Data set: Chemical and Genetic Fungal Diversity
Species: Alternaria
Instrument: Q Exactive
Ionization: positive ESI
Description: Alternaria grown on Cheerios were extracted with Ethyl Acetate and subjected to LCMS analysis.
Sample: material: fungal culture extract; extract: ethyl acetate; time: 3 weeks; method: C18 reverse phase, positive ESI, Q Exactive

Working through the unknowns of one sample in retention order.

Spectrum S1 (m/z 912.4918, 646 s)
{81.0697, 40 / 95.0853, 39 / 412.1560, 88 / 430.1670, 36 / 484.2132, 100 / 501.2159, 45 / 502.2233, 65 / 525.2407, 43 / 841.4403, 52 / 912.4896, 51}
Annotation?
Low-mass fragments fit 95.0853 C7H11+, 81.0697 C6H9+.

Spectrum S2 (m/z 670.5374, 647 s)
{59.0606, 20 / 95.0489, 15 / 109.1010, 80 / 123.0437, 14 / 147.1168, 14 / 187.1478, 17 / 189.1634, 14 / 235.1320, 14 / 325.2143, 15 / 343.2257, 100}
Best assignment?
Low-mass fragments fit 147.1168 C11H15+, 123.0437 C7H7O2+, 109.1010 C8H13+, 95.0489 C6H7O+, 59.0606 C2H7N2+.

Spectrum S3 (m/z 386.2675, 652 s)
{170.1171, 44 <C9H16NO2+> / 173.1320, 32 <C13H17+> / 175.1479, 13 <C13H19+> / 191.1790, 16 <C14H23+> / 196.1327, 24 <C11H18NO2+> / 199.1478, 11 <C15H19+> / 214.1068, 100 / 368.2574, 53 <C24H34NO2+> / 369.2598, 11 / 386.2678, 72 <C24H36NO3+ (precursor)>}
What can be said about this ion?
Likely formula C24H35NO3 ([M+H]+, ion C24H36NO3+).
